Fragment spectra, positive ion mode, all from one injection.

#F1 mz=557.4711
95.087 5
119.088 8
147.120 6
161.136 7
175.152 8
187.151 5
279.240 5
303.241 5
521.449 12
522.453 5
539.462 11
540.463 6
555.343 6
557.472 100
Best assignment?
Formula candidates: C32H65N2O3S+, score 0.12. Mass differences fit H2O to 539.462, 2 H2O to 521.449. Small ions: 95.087 C7H11+. RT = 6.5 min

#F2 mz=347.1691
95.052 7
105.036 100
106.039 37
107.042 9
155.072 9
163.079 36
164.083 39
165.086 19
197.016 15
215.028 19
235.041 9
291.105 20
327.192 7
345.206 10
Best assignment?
Mass differences fit C4H8 to 291.105. RT = 6.5 min

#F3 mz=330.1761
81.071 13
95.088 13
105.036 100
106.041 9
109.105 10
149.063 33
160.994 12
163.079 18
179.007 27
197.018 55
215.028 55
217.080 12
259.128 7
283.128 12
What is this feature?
Small ions: 81.071 C6H9+. RT = 6.5 min

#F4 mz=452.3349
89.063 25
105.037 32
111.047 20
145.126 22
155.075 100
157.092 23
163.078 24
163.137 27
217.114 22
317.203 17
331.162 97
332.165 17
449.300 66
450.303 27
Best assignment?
No annotation. RT = 6.7 min

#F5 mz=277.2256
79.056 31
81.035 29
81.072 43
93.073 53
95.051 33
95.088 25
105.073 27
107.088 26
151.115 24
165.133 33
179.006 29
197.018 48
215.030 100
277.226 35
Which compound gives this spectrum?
No annotation. RT = 6.7 min

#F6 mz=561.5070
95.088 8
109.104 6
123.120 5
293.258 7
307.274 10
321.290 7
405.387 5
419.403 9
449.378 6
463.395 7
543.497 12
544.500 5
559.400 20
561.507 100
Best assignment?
Mass differences fit H2O to 543.497. RT = 6.8 min

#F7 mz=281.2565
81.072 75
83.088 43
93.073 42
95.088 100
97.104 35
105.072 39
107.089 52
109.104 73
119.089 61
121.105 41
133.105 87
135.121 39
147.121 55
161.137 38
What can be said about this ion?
Unassigned. RT = 6.8 min

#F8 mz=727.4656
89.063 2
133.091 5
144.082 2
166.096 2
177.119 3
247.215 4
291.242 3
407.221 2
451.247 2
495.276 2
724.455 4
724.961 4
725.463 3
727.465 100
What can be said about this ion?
Best ion formula, uncertain: C37H68NaO12+. This ion alone may not settle the call. RT = 6.9 min

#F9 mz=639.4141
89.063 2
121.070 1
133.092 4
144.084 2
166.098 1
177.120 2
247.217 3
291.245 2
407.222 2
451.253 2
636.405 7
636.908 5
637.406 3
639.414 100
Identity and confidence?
Best ion formula, uncertain: C33H60NaO10+. This ion alone may not settle the call. RT = 7.0 min

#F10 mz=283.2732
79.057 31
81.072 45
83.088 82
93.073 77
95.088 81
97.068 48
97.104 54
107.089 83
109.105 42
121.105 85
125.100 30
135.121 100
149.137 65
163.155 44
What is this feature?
No confident match or formula. RT = 7.1 min

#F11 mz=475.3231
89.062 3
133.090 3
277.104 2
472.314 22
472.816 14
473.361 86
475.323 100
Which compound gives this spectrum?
Best ion formula, uncertain: C27H43N2O5+. The call may need more than this one scan. Some main peaks are unassigned, so the spectrum may be mixed. RT = 7.2 min

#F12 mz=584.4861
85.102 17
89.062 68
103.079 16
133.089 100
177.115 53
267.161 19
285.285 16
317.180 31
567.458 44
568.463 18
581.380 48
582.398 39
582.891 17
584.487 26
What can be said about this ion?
Mass differences fit NH3 to 567.458. Small ions: 89.062 C4H9O2+, 85.102 C6H13+. RT = 8.1 min

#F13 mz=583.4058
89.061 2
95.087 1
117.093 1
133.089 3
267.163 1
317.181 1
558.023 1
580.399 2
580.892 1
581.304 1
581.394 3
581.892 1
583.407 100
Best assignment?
Small ions: 95.087 C7H11+, 89.061 C4H9O2+. RT = 8.1 min

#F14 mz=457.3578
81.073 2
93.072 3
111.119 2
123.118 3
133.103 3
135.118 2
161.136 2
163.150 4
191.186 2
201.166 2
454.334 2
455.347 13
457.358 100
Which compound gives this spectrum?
Small ions: 163.150 C12H19+, 123.118 C9H15+, 111.119 C8H15+. RT = 8.3 min

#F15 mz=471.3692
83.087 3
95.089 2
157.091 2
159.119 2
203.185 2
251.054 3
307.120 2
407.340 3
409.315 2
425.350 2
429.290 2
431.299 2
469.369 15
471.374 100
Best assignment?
Small ions: 83.087 C6H11+. RT = 8.5 min

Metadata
Organism or sample type: Homo sapiens
Acquired on: impact
This injection: clinical group: healthy; extract: methanol-water (1:1); method: C18 reverse phase, positive ESI, Bruker Maxis Impact; material: feces
Project: SEED Grants - - Fecal
